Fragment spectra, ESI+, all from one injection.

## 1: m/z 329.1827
1. 55.0534   143 <C4H7+>
2. 70.0643   1000 <C4H8N+>
3. 71.0688   166
4. 72.0802   349 <C4H10N+>
5. 84.0433   304
6. 84.0798   245
7. 86.0960   104 <C5H12N+>
8. 91.0594   83
9. 125.0714   86 <C6H9N2O+>
10. 130.0077   96
11. 130.0495   212 <C5H8NO3+>
12. 133.0618   182 <C4H9N2O3+>
13. 136.0620   222
14. 148.0603   89 <C5H10NO4+>
15. 155.0822   127 <C7H11N2O2+>
16. 169.1334   203 <C9H17N2O+>
17. 213.0875   207 <C9H13N2O4+>
18. 230.1136   634 <C9H16N3O4+ (loss of C5H9NO)>
Annotation: Tentatively Val-Pro-Asn, CC(C)C(N)C(=O)N1CCCC1C(=O)NC(CC(N)=O)C(=O)O or a related isomer (C14H24N4O5, [M+H]+). A better scan would help confirm this. Retention time: 2.5 min.
Chance of each structure for C14H24N4O5 [M+H]+: Val-Pro-Asn, CC(C)C(N)C(=O)N1CCCC1C(=O)NC(CC(N)=O)C(=O)O 0.56; not listed 0.44

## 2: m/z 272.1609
1. 54.0200   128
2. 56.0496   267 <C3H6N+>
3. 69.0692   207 <C5H9+>
4. 70.0653   670 <C4H8N+>
5. 72.0798   537
6. 73.0864   134
7. 84.0441   365 <C4H6NO+>
8. 84.0801   324 <C5H10N+>
9. 86.0970   286 <C5H12N+>
10. 110.0715   125 <C5H8N3+>
11. 112.1129   1000 <C7H14N+>
12. 125.0805   123
13. 130.0670   142
14. 142.0329   139
15. 159.0754   324
16. 173.0905   360
17. 175.1134   147
18. 226.1534   123
Annotation: Tentative composition C12H22N3O4+. Retention time: 2.5 min.
Chance of each structure for C12H21N3O4 [M+H]+: Val-Pro-Gly, CC(C)C(N)C(=O)N1CCCC1C(=O)NCC(=O)O 0.22; Vazabitide A, CC(C)C(N)C(=O)NC(C(=O)O)C1CC(O)C2CN21 0.06; CC1(C)CCCNC1C(=O)NC(CC(N)=O)C(=O)O 0.05; not listed 0.67

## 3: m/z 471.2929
1. 69.0696   124 <C5H9+>
2. 70.0647   333 <C4H8N+>
3. 84.0437   46 <C4H6NO+>
4. 84.0806   181 <C5H10N+>
5. 86.0962   1000 <C5H12N+>
6. 87.0996   66
7. 129.1021   116 <C6H13N2O+>
8. 130.0503   63 <C5H8NO3+>
9. 148.0613   136
10. 244.1300   458 <C10H18N3O4+>
11. 245.1322   83
12. 261.1451   562 <C11H21N2O5+>
13. 262.1490   116
Annotation: Ion C21H39N6O6+, likely [M+H]+ of C21H38N6O6; structure open. A better scan would help confirm this. Retention time: 2.5 min.
Chance of each structure for C21H38N6O6 [M+H]+: CC(C)C(NC(=O)C(N)CCCCN)C(=O)N1CCCC1C(=O)NC(CCC(N)=O)C(=O)O (in silico) 0.18; not listed 0.82

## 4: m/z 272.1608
1. 55.0536   152 <C4H7+>
2. 58.0648   133 <C3H8N+>
3. 70.0648   451 <C4H8N+>
4. 83.0597   207 <C4H7N2+>
5. 86.0972   168 <C5H12N+>
6. 93.0775   114
7. 95.0641   136
8. 112.1131   1000 <C7H14N+>
9. 113.0720   136 <C5H9N2O+>
10. 113.1162   188
11. 130.0657   163 <C9H8N+>
12. 142.0511   133 <C6H8NO3+>
13. 147.1149   163
14. 159.0374   114
15. 159.0784   234
16. 173.0940   323
17. 222.0581   122
18. 255.0541   133
Annotation: The ion is C12H22N3O4+. A better scan would help confirm this. Retention time: 2.5 min.
Chance of each structure for C12H21N3O4 [M+H]+: Val-Pro-Gly, CC(C)C(N)C(=O)N1CCCC1C(=O)NCC(=O)O 0.13; not listed 0.87

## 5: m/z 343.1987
1. 70.0648   1000 <C4H8N+>
2. 72.0806   191 <C4H10N+>
3. 84.0439   102 <C4H6NO+>
4. 86.0956   149
5. 95.0858   46 <C7H11+>
6. 101.0725   59
7. 107.0485   46 <C7H7O+>
8. 125.0712   151 <C6H9N2O+>
9. 129.1061   55
10. 130.0511   109 <C5H8NO3+>
11. 147.0768   457 <C5H11N2O3+>
12. 169.1365   94
13. 180.0860   59
14. 195.0800   99
15. 227.1044   77
16. 237.1501   52
17. 244.1305   709 <C10H18N3O4+ (loss of C5H9NO)>
18. 247.1601   57
Annotation: Tentatively Val-Pro-Gln, CC(C)C(N)C(=O)N1CCCC1C(=O)NC(CCC(N)=O)C(=O)O or a related isomer (C15H26N4O5, [M+H]+). Retention time: 2.5 min.
Chance of each structure for C15H26N4O5 [M+H]+: Val-Pro-Gln, CC(C)C(N)C(=O)N1CCCC1C(=O)NC(CCC(N)=O)C(=O)O 0.56; not listed 0.44

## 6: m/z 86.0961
1. 56.0477   175
2. 57.0564   190
3. 67.0528   131
4. 69.0698   159 <C5H9+ (loss of NH3)>
5. 86.0970   1000 <precursor>
Annotation: Ion C5H12N+, likely [M+H]+ of C5H11N; structure open. A better scan would help confirm this. Retention time: 2.6 min.

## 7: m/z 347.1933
1. 60.0444   122 <C2H6NO+>
2. 72.0814   127 <C4H10N+>
3. 84.0439   285 <C4H6NO+>
4. 86.0961   972 <C5H12N+>
5. 102.0560   107 <C4H8NO2+>
6. 110.0346   127 <C4H4N3O+>
7. 120.0662   69 <C4H10NO3+>
8. 130.0504   181 <C5H8NO3+>
9. 135.0304   354 <C5H3N4O+>
10. 136.0633   141 <C7H8N2O+•>
11. 147.0763   301 <C5H11N2O3+>
12. 152.0573   1000
13. 153.0588   75
14. 159.0777   71 <C6H11N2O3+>
15. 171.1135   105 <C8H15N2O2+>
16. 216.0992   136 <C8H14N3O4+>
17. 217.0828   156 <C8H13N2O5+>
18. 234.1096   179 <C8H16N3O5+>
Annotation: Ion C14H27N4O6+, likely [M+H]+ of C14H26N4O6; structure open. Retention time: 2.6 min.
Chance of each structure for C14H26N4O6 [M+H]+: Ile-Ser-Gln, CCC(C)C(N)C(=O)NC(CO)C(=O)NC(CCC(N)=O)C(=O)O 0.16; not listed 0.84

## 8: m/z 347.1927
1. 60.0445   140 <C2H6NO+>
2. 72.0798   165
3. 84.0444   532 <C4H6NO+>
4. 86.0964   806 <C5H12N+>
5. 101.0696   100
6. 110.0347   108 <C4H4N3O+>
7. 130.0505   272 <C5H8NO3+>
8. 131.1187   129 <C6H15N2O+>
9. 135.0299   476
10. 136.0619   134
11. 147.0768   429 <C5H11N2O3+>
12. 148.0797   106
13. 152.0570   1000
14. 153.0626   97
15. 171.1134   146 <C8H15N2O2+>
16. 216.0992   158
17. 217.0835   171
18. 234.1083   338 <C8H16N3O5+>
Annotation: Ion C14H27N4O6+, likely [M+H]+ of C14H26N4O6; structure open. Retention time: 2.6 min.
Chance of each structure for C14H26N4O6 [M+H]+: Ile-Ser-Gln, CCC(C)C(N)C(=O)NC(CO)C(=O)NC(CCC(N)=O)C(=O)O 0.16; not listed 0.84

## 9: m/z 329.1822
1. 55.0540   120 <C4H7+>
2. 58.0634   48
3. 68.0477   46
4. 70.0649   1000 <C4H8N+>
5. 72.0799   372
6. 74.0207   54
7. 84.0441   95 <C4H6NO+>
8. 84.0800   60 <C5H10N+>
9. 86.0965   187 <C5H12N+>
10. 116.0662   44
11. 129.1040   63
12. 130.0503   100 <C5H8NO3+>
13. 133.0619   104 <C4H9N2O3+>
14. 136.0618   147
15. 155.0836   101
16. 213.0860   121
17. 230.1139   509 <C9H16N3O4+ (loss of C5H9NO)>
18. 231.1160   176
Annotation: Tentative composition C14H25N4O5+. Another ion of the same compound would help confirm this. Retention time: 2.6 min.

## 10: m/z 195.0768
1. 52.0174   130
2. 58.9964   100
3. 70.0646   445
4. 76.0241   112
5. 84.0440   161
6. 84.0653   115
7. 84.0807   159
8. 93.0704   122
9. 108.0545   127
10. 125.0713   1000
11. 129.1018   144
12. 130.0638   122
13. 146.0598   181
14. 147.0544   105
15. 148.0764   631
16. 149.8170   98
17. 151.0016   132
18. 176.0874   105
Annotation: Ion C9H11N2O3+, likely [M+H]+ of C9H10N2O3; structure open. Retention time: 2.6 min.

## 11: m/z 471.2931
1. 69.0703   105 <C5H9+>
2. 70.0648   447 <C4H8N+>
3. 71.0676   67
4. 84.0438   224 <C4H6NO+>
5. 84.0806   289 <C5H10N+>
6. 86.0965   1000 <C5H12N+>
7. 129.1032   174 <C6H13N2O+>
8. 130.0506   103 <C5H8NO3+>
9. 138.1273   54 <C9H16N+>
10. 147.0770   139 <C5H11N2O3+>
11. 148.0613   318
12. 183.1506   42
13. 228.1716   50 <C11H22N3O2+>
14. 244.1297   853 <C10H18N3O4+>
15. 245.1333   50
16. 261.1447   762 <C11H21N2O5+>
17. 262.1488   68
18. 471.2910   86 <precursor>
Annotation: Ion C21H39N6O6+, likely [M+H]+ of C21H38N6O6; structure open. Likely class: Carboxylic acids and derivatives. A better scan would help confirm this. Retention time: 2.6 min.
Chance of each structure for C21H38N6O6 [M+H]+: CC(C)C(NC(=O)C(N)CCCCN)C(=O)N1CCCC1C(=O)NC(CCC(N)=O)C(=O)O (in silico) 0.18; not listed 0.82

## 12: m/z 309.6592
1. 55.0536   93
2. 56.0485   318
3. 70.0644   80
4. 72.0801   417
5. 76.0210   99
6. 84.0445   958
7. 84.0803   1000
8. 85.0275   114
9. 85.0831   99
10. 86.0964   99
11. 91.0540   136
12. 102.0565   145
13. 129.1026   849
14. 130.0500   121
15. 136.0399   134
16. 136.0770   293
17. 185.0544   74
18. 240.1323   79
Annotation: By mass alone: 91.0540 C7H7+, 86.0964 C5H12N+, 84.0803 C5H10N+, 84.0445 C4H6NO+. Commonly read as 84.0803 (lysine or pipecolate immonium), 84.0445 (glutamate or glutamine fragment), though other structures fit. Retention time: 2.6 min.

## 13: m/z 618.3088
1. 72.0806   299 <C4H10N+>
2. 84.0437   255 <C4H6NO+>
3. 84.0798   1000
4. 86.0960   111 <C5H12N+>
5. 102.0543   210 <C4H8NO2+>
6. 129.1029   803 <C6H13N2O+>
7. 139.0851   125 <C5H9N5+•>
8. 146.0604   106 <C9H8NO+>
9. 203.1416   108 <C12H17N3+•>
10. 240.1330   306
11. 258.1467   166 <C12H16N7+>
12. 261.1425   130
13. 262.1021   166 <C7H14N6O5+•>
14. 339.2023   104
15. 357.2142   314 <C16H29N4O5+>
16. 472.2593   113
17. 600.2996   183 <C25H42N7O10+ (loss of H2O)>
18. 618.3090   766 <precursor>
Annotation: Ion C25H44N7O11+, likely [M+H]+ of C25H43N7O11; structure open. Retention time: 2.6 min.

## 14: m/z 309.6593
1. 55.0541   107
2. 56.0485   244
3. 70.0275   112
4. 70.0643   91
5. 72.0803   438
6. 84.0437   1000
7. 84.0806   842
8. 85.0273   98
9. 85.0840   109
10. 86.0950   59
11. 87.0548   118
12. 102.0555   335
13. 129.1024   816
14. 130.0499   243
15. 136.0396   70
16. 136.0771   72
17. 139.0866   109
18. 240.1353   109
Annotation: By mass alone: 102.0555 C4H8NO2+, 87.0548 C3H7N2O+, 84.0806 C5H10N+, 72.0803 C4H10N+, 55.0541 C4H7+. Commonly read as 84.0806 (lysine or pipecolate immonium), though other structures fit. Retention time: 2.6 min.

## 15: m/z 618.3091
1. 70.0654   103 <C4H8N+>
2. 84.0805   802 <C5H10N+>
3. 86.0950   114
4. 102.0575   143
5. 127.0874   91 <C6H11N2O+>
6. 129.1024   1000 <C6H13N2O+>
7. 130.0508   131 <C5H8NO3+>
8. 133.0621   87
9. 136.0401   166 <C7H6NO2+>
10. 157.0950   95
11. 185.0560   106 <C7H9N2O4+>
12. 203.1371   134
13. 210.1613   92 <C11H20N3O+>
14. 240.1330   270
15. 258.1450   110 <C11H20N3O4+>
16. 357.2132   161
17. 361.1702   157 <C13H29O11+>
18. 618.3100   492 <precursor>
Annotation: Ion C25H44N7O11+, likely [M+H]+ of C25H43N7O11; structure open. Retention time: 2.6 min.

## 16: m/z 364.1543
1. 56.0491   181 <C3H6N+>
2. 69.0329   664 <C4H5O+>
3. 70.0647   692 <C4H8N+>
4. 74.0590   568
5. 84.0799   147
6. 102.0549   120 <C4H8NO2+>
7. 116.0701   283 <C5H10NO2+>
8. 125.0711   212 <C6H9N2O+>
9. 150.0552   1000 <C8H8NO2+>
10. 151.0630   468 <C8H9NO2+•>
11. 156.0783   142
12. 157.0974   358 <C7H13N2O2+>
13. 168.0672   403
14. 181.0972   134 <C9H13N2O2+>
15. 199.0731   135
16. 205.0614   141
17. 214.0538   717 <C9H12NO3S+>
18. 249.0953   132
Annotation: Ion C14H26N3O6S+, likely [M+H]+ of C14H25N3O6S; structure open. Retention time: 2.6 min.
Chance of each structure for C14H25N3O6S [M+H]+: CC(O)C(N)C(=O)NC(CCS(C)=O)C(=O)N1CCCC1C(=O)O (in silico) 0.18; not listed 0.82

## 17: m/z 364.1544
1. 56.0490   216 <C3H6N+>
2. 69.0331   285 <C4H5O+>
3. 70.0645   364 <C4H8N+>
4. 72.0796   137
5. 74.0600   671 <C3H8NO+>
6. 84.0444   272 <C4H6NO+>
7. 88.0393   144 <C3H6NO2+>
8. 116.0720   325
9. 136.0426   144 <C4H10NO2S+>
10. 150.0555   958 <C8H8NO2+>
11. 151.0624   481 <C8H9NO2+•>
12. 156.0783   150
13. 157.0968   375 <C7H13N2O2+>
14. 168.0659   475 <C8H10NO3+>
15. 188.0373   190
16. 199.1104   161 <C12H13N3+•>
17. 214.0531   1000 <C9H12NO3S+>
18. 249.0912   283 <C9H17N2O4S+>
Annotation: Ion C14H26N3O6S+, likely [M+H]+ of C14H25N3O6S; structure open. Retention time: 2.6 min.
Chance of each structure for C14H25N3O6S [M+H]+: CC(O)C(N)C(=O)NC(CCS(C)=O)C(=O)N1CCCC1C(=O)O (in silico) 0.18; not listed 0.82

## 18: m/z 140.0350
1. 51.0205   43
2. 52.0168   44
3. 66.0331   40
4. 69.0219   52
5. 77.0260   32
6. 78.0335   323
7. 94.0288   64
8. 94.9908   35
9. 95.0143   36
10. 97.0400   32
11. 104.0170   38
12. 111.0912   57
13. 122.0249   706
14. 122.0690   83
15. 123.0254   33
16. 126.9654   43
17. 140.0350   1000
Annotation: Tentative composition C6H6NO3+. A better scan would help confirm this. Retention time: 2.6 min.

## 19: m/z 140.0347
1. 51.0221   102 <C4H3+ (loss of C2H3NO3)>
2. 67.0171   35 <C4H3O+ (loss of C2H3NO2)>
3. 78.0338   125 <C5H4N+ (loss of CH2O3)>
4. 94.0292   65 <C5H4NO+ (loss of CH2O2)>
5. 122.0240   609 <C6H4NO2+ (loss of H2O)>
6. 140.0345   1000 <precursor>
Annotation: Ion C6H6NO3+, likely [M+H]+ of C6H5NO3; structure open. A better scan would help confirm this. Retention time: 2.7 min.
Chance of each structure for C6H5NO3 [M+H]+: 2-nitrophenol, O=[N+]([O-])c1ccccc1O 0.13; 6-hydroxynicotinate, O=C(O)c1ccc(=O)[nH]c1 0.05; 2-oxo-1H-pyridine-3-carboxylic acid, O=C(O)c1ccc[nH]c1=O 0.03; not listed 0.79

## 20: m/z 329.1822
1. 55.0530   50
2. 70.0645   1000 <C4H8N+>
3. 71.0680   66
4. 72.0803   184 <C4H10N+>
5. 73.0831   46
6. 84.0443   45 <C4H6NO+>
7. 84.0809   77 <C5H10N+>
8. 88.0387   43 <C3H6NO2+>
9. 98.9864   44
10. 133.0614   50 <C4H9N2O3+>
11. 141.1380   41 <C8H17N2+>
12. 169.1328   155
13. 170.1363   41
14. 197.1292   52 <C10H17N2O2+>
15. 213.0881   105 <C9H13N2O4+>
16. 230.1141   763 <C9H16N3O4+ (loss of C5H9NO)>
17. 231.1183   108
18. 329.1820   45 <precursor>
Annotation: Tentatively Val-Pro-Asn, CC(C)C(N)C(=O)N1CCCC1C(=O)NC(CC(N)=O)C(=O)O or a related isomer (C14H24N4O5, [M+H]+). Retention time: 2.7 min.
Chance of each structure for C14H24N4O5 [M+H]+: Val-Pro-Asn, CC(C)C(N)C(=O)N1CCCC1C(=O)NC(CC(N)=O)C(=O)O 0.50; not listed 0.50

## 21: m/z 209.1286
1. 55.0194   165
2. 57.0584   133
3. 67.0554   142
4. 70.0655   519 <C4H8N+>
5. 72.0799   322
6. 84.0450   245 <C4H6NO+>
7. 84.0809   410 <C5H10N+>
8. 86.0953   466
9. 87.0441   316 <C4H7O2+>
10. 91.0540   124 <C7H7+>
11. 102.0565   218
12. 108.0821   124
13. 123.0905   351
14. 125.0716   693 <C6H9N2O+ (loss of C5H8O)>
15. 126.0780   130
16. 138.1254   124
17. 154.0735   203 <C7H10N2O2+•>
18. 209.1298   1000 <precursor>
Annotation: Tentative composition C11H17N2O2+. Retention time: 2.7 min.

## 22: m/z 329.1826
1. 55.0539   61 <C4H7+>
2. 70.0645   1000 <C4H8N+>
3. 71.0683   50
4. 72.0802   138 <C4H10N+>
5. 84.0811   65 <C5H10N+>
6. 133.0610   106 <C4H9N2O3+>
7. 136.0618   49
8. 169.1330   61 <C9H17N2O+>
9. 213.0862   193
10. 230.1136   796 <C9H16N3O4+ (loss of C5H9NO)>
11. 231.1163   86
Annotation: Tentatively Val-Pro-Asn, CC(C)C(N)C(=O)N1CCCC1C(=O)NC(CC(N)=O)C(=O)O or a related isomer (C14H24N4O5, [M+H]+). Retention time: 2.7 min.
Chance of each structure for C14H24N4O5 [M+H]+: Val-Pro-Asn, CC(C)C(N)C(=O)N1CCCC1C(=O)NC(CC(N)=O)C(=O)O 0.51; not listed 0.49

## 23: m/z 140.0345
1. 51.0226   121 <C4H3+ (loss of C2H3NO3)>
2. 52.0172   22
3. 77.0257   30
4. 78.0337   122 <C5H4N+ (loss of CH2O3)>
5. 94.0291   115 <C5H4NO+ (loss of CH2O2)>
6. 95.0144   22
7. 122.0241   534 <C6H4NO2+ (loss of H2O)>
8. 123.0262   60
9. 140.0347   1000 <precursor>
Annotation: Likely 6-hydroxynicotinate, O=C(O)c1ccc(=O)[nH]c1 (C6H5NO3, [M+H]+). Likely class: Pyridines and derivatives. Retention time: 2.7 min.
Chance of each structure for C6H5NO3 [M+H]+: 6-hydroxynicotinate, O=C(O)c1ccc(=O)[nH]c1 0.71; not listed 0.29

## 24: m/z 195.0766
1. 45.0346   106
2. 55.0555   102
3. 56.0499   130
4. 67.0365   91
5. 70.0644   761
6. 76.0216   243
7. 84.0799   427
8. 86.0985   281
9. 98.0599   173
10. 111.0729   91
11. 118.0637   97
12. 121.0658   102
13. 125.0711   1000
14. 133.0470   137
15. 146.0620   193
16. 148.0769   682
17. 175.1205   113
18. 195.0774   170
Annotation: Ion C9H11N2O3+, likely [M+H]+ of C9H10N2O3; structure open. Retention time: 2.7 min.

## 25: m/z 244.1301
1. 56.0479   96
2. 69.0691   88 <C5H9+>
3. 70.0647   1000 <C4H8N+>
4. 83.0603   78 <C4H7N2+>
5. 84.0451   87 <C4H6NO+>
6. 84.0801   290 <C5H10N+>
7. 86.0960   621 <C5H12N+>
8. 87.0995   41
9. 98.0239   70 <C4H4NO2+>
10. 130.0876   120
11. 131.1197   56
12. 147.0765   50 <C5H11N2O3+ (loss of C5H7NO)>
13. 147.1126   52 <C6H15N2O2+ (loss of C4H3NO2)>
14. 180.1134   110 <C9H14N3O+ (loss of CH2O2 + H2O)>
15. 181.0966   118 <C9H13N2O2+ (loss of CH5NO2)>
16. 208.1051   54
17. 209.0925   41 <C10H13N2O3+ (loss of H2O + NH3)>
Annotation: [M+H]+ of C10H17N3O4; probably Pro-Gln, NC(=O)CCC(NC(=O)C1CCCN1)C(=O)O or a near isomer. Likely class: Carboxylic acids and derivatives. Retention time: 2.7 min.
Chance of each structure for C10H17N3O4 [M+H]+: Pro-Gln, NC(=O)CCC(NC(=O)C1CCCN1)C(=O)O 0.34; not listed 0.66

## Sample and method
Sample origin: Pseudomonas aeruginosa
Instrument: timsTOF Pro
Preparation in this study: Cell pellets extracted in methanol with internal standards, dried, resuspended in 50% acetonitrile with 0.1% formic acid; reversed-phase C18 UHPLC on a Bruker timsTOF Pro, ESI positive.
This injection: time: grown to OD600 about 2; material: bacterial cell pellet; medium: LB medium; extract: methanol; strain: isolate MHH16563; method: reversed-phase C18 LC-MS, ESI positive, timsTOF Pro
Project: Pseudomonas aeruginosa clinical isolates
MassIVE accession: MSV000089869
